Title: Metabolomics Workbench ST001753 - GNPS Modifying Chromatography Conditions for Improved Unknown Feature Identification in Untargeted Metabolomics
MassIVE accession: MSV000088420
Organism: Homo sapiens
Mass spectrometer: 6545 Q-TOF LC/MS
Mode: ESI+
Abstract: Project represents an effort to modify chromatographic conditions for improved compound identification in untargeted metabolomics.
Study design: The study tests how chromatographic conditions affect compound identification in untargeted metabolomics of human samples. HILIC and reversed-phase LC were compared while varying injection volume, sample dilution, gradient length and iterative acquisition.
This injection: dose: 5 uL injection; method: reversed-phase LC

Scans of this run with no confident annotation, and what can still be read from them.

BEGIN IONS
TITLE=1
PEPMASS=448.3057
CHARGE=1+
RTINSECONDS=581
145.0998 201
234.1535 154
309.2581 999 C23H33+
319.2382 205
337.0248 390
337.2523 319 C24H33O+
355.2625 755 C24H35O2+
356.2673 208
377.2795 149
393.0850 741
412.2853 151 C26H38NO3+
428.1649 170
430.2948 409 C26H40NO4+
448.3036 760 C26H42NO5+ precursor
END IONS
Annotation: Ion C26H42NO5+, likely [M+H]+ of C26H41NO5; structure open.
Candidates for C26H41NO5 [M+H]+, with the chance of each: 6% CC(CCC(=O)NCC(=O)O)C1CCC2C3CCC4CC(O)CCC4(C)C3CC(=O)C12C (in silico); 5% 7-oxo-glycolithocholate, CC(CCC(=O)NCC(=O)O)C1CCC2C3C(=O)CC4CC(O)CCC4(C)C3CCC12C; 89% something else

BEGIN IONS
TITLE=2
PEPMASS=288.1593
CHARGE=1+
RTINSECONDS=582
91.0552 80
93.0711 87
98.9751 109
125.9872 115
143.0721 117 C10H9N+•
155.8755 94
165.8734 165
168.8875 175
172.1115 999 C12H14N+
196.1104 80
210.1269 94 C15H16N+
221.0184 88
224.1400 111 C13H20O3+•
270.1525 87
END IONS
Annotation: Tentatively Etodolac, CCc1cccc2c3c([nH]c12)C(CC)(CC(=O)O)OCC3 (C17H21NO3, [M+H]+). Class: Indoles and derivatives.
Candidates for C17H21NO3 [M+H]+, with the chance of each: 58% Etodolac, CCc1cccc2c3c([nH]c12)C(CC)(CC(=O)O)OCC3; 3% CCC1(CC(=O)O)OCCc2c1[nH]c1c(C)ccc(C)c21; 39% something else

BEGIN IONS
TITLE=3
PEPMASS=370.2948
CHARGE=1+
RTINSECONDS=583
60.0809 137 C3H10N+
81.0704 23
83.0849 37
85.0284 999 C4H5O2+
85.0643 45 C5H9O+
97.0999 25
109.0989 56
121.1001 38
131.0867 39
144.0995 31
191.1781 55 C14H23+
311.2248 77
353.2464 24
370.2940 550 C21H40NO4+ precursor
END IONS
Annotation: Ion C21H40NO4+, likely [M]+ of C21H40NO4; structure open.

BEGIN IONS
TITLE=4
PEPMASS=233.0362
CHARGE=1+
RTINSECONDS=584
43.0557 145
55.0195 100
69.0721 72
71.0496 104
75.0213 105
100.1120 96
107.0864 94
110.9990 177 C6H4Cl+
121.0275 639 C7H5O2+
135.0412 92
138.9939 999 C7H4ClO+
143.0855 128
151.8627 84
233.0343 69 C13H10ClO2+ precursor
END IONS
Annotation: Ion C13H10ClO2+, likely [M+H]+ of C13H9ClO2; structure open. Class: Benzene and substituted derivatives.
Candidates for C13H9ClO2 [M+H]+, with the chance of each: 16% 4-Chloro-4'-hydroxybenzophenone, O=C(c1ccc(O)cc1)c1ccc(Cl)cc1; 9% (4-chlorophenyl)-(2-hydroxyphenyl)methanone, O=C(c1ccc(Cl)cc1)c1ccccc1O; 75% something else

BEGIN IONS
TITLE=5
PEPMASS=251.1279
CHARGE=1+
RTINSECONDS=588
41.0385 29
57.0694 54 C4H9+
69.0321 28
83.0458 29
98.9845 35
109.1007 38
116.8727 28
123.0788 22
135.0446 97 C8H7O2+
136.9876 27
139.0385 102 C7H7O3+
153.0541 180 C8H9O3+
191.1053 35
209.1160 999 C12H17O3+
END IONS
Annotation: Ion C14H19O4+, likely [M+H]+ of C14H18O4; structure open.

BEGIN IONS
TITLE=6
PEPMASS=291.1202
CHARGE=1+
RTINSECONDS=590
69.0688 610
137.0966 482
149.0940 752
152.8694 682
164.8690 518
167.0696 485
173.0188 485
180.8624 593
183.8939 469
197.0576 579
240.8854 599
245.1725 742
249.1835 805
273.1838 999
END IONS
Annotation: Tentative composition C14H20NaO5+. Some main peaks are unassigned, so the spectrum may be mixed.

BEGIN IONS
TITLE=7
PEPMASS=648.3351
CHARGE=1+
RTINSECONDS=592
69.0694 132 C5H9+
119.9551 153
236.1741 78
299.1342 252 C11H23O9+
333.1039 117
425.0689 68
472.1808 71 C21H30NO11+
472.3012 999 C26H43NNaO5+
472.9407 90
473.3076 154 C23H46NaO8+
556.7965 91
602.1066 76
616.2574 66
648.3372 852 C32H51NNaO11+ precursor
END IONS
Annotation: Ion C32H51NNaO11+, likely [M+Na]+ of C32H51NO11; structure open. Class: Steroids and steroid derivatives. Another ion of the same compound would help confirm this.

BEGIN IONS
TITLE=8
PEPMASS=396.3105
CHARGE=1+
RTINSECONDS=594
60.0817 189 C3H10N+
81.0690 156 C6H9+
85.0280 726 C4H5O2+
121.1003 76 C9H13+
135.1150 184
144.1007 77
147.1154 100
161.1330 178 C12H17+
233.0604 65
251.1013 253
279.2260 64
295.0788 71
337.2261 64
396.3114 999 C23H42NO4+ precursor
END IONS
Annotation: Tentative composition C23H42NO4+. Class: Fatty Acyls.

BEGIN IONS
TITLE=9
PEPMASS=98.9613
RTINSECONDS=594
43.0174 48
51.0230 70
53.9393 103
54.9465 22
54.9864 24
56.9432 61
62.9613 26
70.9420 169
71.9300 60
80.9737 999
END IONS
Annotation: Reads as inorganic or metal-containing ion.

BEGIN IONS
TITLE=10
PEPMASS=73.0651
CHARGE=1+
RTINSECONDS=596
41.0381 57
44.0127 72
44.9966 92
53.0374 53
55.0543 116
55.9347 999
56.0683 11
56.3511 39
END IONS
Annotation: Ion formula C4H9O+; adduct and structure open. Possibly formed in the source.

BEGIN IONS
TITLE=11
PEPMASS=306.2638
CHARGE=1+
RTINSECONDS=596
43.0185 158 C2H3O+
46.0648 113 C2H8N+
55.0546 269 C4H7+
57.0704 122 C4H9+
73.0648 999 C4H9O+
85.0629 115
125.0953 185 C8H13O+
153.0887 162
161.9760 143
173.0957 146
175.0721 150
179.0521 154
217.8802 159
260.0484 133
END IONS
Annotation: Tentative composition C16H36NO4+.

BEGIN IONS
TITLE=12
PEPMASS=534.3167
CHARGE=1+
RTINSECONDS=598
60.0813 12
86.0972 90 C5H12N+
104.1071 999 C5H14NO+
105.1084 39
146.9819 41 C2H5NaO4P+
184.0730 18
185.0796 10
251.0994 12
329.2663 16
351.2510 22
431.2115 10
475.2433 818 C21H41NaO8P+
476.2439 105
534.3163 642 C24H50NNaO8P+ precursor
END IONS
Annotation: Tentatively the lipid LPC 16:0;O (C24H50NO8P, [M+Na]+).

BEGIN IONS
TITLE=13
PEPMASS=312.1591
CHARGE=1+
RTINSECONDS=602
69.0699 288 C5H9+
83.0864 34
84.0799 93 C5H10N+
86.0962 119 C5H12N+
112.0754 668 C6H10NO+
131.0485 80 C9H7O+
141.0688 217 C11H9+
161.0598 79 C10H9O2+
164.1053 59
169.0644 635 C12H9O+
197.0582 249
199.0747 239 C13H11O2+
227.0697 999 C14H11O3+
312.1571 79 C19H22NO3+ precursor
END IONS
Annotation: [M+H]+ of C19H21NO3; a weak lead is Piperettine, O=C(C=CC=CC=Cc1ccc2c(c1)OCO2)N1CCCCC1 or something close to it. Class: Benzodioxoles.
Candidates for C19H21NO3 [M+H]+, with the chance of each: 42% Piperettine, O=C(C=CC=CC=Cc1ccc2c(c1)OCO2)N1CCCCC1; 58% something else

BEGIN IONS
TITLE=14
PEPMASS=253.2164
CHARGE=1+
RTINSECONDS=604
43.0181 703 C2H3O+
57.0703 999 C4H9+
59.0495 310 C3H7O+
69.0697 279 C5H9+
81.0700 329 C6H9+
95.0854 387 C7H11+
107.0857 362 C8H11+
121.0992 279
125.0967 321 C8H13O+
135.1156 550 C10H15+
141.0913 783 C8H13O2+
153.1286 510
167.1420 526 C11H19O+
209.1896 766 C14H25O+
END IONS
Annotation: Ion C16H29O2+, likely [M+H]+ of C16H28O2; structure open.

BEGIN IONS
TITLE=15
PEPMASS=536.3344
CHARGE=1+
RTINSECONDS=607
60.0817 11
86.0960 32
87.0991 11
104.1065 619 C5H14NO+
105.1087 17
184.0726 520 C5H15NO4P+
277.1807 15
281.0517 22
500.3087 83
501.3145 20
518.3229 999 C26H49NO7P+
519.3237 175
END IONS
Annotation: Ion C26H51NO8P+, likely [M+H]+ of C26H50NO8P; structure open.

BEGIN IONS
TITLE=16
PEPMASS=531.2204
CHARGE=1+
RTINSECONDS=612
99.0421 11 C3H8NaO2+
125.0960 12 C8H13O+
176.9659 13 C4HO8+
181.0137 15 C8H5O5+
242.7486 18
309.1817 40 C19H26NaO2+
310.1850 22
350.1101 11
355.1880 262 C20H28NaO4+
381.9733 12
421.2793 12
427.2217 11
462.7583 13
531.2189 999 C26H36NaO10+ precursor
END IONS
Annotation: Tentative composition C26H36NaO10+.

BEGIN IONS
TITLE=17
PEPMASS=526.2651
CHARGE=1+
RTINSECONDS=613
87.0421 74
90.9775 72
123.1132 46
141.0159 49
142.0258 45
191.1070 82 C12H15O2+
205.1215 99 C13H17O2+
287.2002 701 C19H27O2+
288.1969 80
351.2856 115
367.1375 105 C18H23O8+
463.2322 999 C25H35O8+
464.2339 68
508.2052 40
END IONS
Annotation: Ion C26H40NO10+, likely [M+NH4]+ of C26H36O10; structure open.

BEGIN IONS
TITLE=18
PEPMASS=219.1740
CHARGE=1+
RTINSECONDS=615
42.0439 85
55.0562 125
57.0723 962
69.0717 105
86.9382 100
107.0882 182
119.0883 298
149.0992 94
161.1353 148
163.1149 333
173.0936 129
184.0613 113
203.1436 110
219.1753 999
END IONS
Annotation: Tentative composition C15H23O+. Possibly formed in the source. Some main peaks are unassigned, so the spectrum may be mixed.

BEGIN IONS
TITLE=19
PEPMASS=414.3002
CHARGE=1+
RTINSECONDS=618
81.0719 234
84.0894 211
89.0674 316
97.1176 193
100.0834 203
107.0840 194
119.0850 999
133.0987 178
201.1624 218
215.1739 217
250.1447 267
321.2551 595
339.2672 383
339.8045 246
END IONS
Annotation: Ion formula C26H40NO3+; adduct and structure open.

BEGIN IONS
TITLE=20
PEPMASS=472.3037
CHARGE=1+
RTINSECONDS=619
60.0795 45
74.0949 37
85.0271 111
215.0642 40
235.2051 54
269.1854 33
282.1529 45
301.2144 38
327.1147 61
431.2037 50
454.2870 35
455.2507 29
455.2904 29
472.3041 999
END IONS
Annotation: Ion formula C26H43NNaO5+; adduct and structure open. Another ion of the same compound would help confirm this.

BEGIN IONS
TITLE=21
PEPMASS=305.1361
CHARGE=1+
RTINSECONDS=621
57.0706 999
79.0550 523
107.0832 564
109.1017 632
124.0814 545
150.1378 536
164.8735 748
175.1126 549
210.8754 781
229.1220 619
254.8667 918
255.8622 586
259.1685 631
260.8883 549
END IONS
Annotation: Tentative composition C15H22NaO5+.

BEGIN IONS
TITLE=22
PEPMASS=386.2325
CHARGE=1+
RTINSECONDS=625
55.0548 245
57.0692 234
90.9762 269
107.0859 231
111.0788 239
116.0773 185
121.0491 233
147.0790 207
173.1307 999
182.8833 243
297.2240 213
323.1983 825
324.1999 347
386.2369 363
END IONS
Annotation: Tentative composition C23H32NO4+.

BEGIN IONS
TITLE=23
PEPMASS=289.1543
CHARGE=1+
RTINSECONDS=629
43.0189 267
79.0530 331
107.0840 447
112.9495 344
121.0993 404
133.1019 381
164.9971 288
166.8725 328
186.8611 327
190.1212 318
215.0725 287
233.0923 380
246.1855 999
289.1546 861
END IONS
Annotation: Neutral losses: C4H8 to 233.0923. No formula scored well. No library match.

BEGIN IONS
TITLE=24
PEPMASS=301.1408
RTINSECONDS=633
81.0701 497 C6H9+
93.0688 263 C7H9+
95.0861 269 C7H11+
105.0703 281 C8H9+
107.0858 396 C8H11+
109.1010 334 C8H13+
117.0703 400 C9H9+
121.1005 333 C9H13+
131.0857 477 C10H11+
159.1163 999 C12H15+
164.8729 783
173.1319 267 C13H17+
229.1557 258 C14H22NaO+
301.1427 351 C16H22NaO4+ precursor
END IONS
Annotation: Tentative composition C16H22NaO4+.

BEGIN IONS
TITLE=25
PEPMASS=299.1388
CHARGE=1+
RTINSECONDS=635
83.0857 52 C6H11+
133.1020 29
156.0865 40
183.1012 38 C10H15O3+
211.1227 53 C14H15N2+
212.1272 69
225.1028 58 C14H13N2O+
226.1066 55
239.1184 30 C15H15N2O+
240.1246 175 C15H16N2O+•
257.1278 70 C15H17N2O2+
271.1460 262
284.1140 91 C16H16N2O3+•
299.1385 999 C17H19N2O3+ precursor
END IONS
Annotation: Tentative composition C17H19N2O3+.

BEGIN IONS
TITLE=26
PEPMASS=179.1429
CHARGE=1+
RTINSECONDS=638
41.0382 152 C3H5+
43.0175 558 C2H3O+
57.0690 371 C4H9+
79.0545 658 C6H7+
81.0680 164
83.0110 184
93.0709 165
105.0703 404 C8H9+
109.0641 847 C7H9O+
119.0879 186
122.0731 445 C8H10O+•
123.0431 349
123.0790 999
179.1418 481 C12H19O+ precursor
END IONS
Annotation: Ion formula C12H19O+; adduct and structure open. Possibly formed in the source.

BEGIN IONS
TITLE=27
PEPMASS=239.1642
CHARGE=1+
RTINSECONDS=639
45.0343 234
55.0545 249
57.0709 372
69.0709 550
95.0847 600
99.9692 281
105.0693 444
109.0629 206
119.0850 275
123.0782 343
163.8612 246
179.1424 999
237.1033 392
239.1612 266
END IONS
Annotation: Ion formula C14H23O3+; adduct and structure open.

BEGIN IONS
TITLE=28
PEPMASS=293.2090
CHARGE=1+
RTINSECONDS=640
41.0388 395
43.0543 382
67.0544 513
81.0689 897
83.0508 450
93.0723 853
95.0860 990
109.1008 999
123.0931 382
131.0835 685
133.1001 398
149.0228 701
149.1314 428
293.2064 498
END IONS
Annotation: Small ions: 109.1008 C8H13+, 95.0860 C7H11+, 67.0544 C5H7+, 43.0543 C3H7+, 41.0388 C3H5+. No formula scored well. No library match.

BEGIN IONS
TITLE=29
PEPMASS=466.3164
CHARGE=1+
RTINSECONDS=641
69.0699 312 C5H9+
74.0940 255
79.0545 713 C6H7+
81.0696 316 C6H9+
125.0589 355 C7H9O2+
127.0384 329 C6H7O3+
135.1159 999 C10H15+
137.0940 255
189.0903 531 C12H13O2+
195.1387 417
217.1223 533 C14H17O2+
243.2106 299 C18H27+
258.1433 289
367.2614 263 C25H35O2+
END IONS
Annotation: Tentative composition C26H44NO6+.
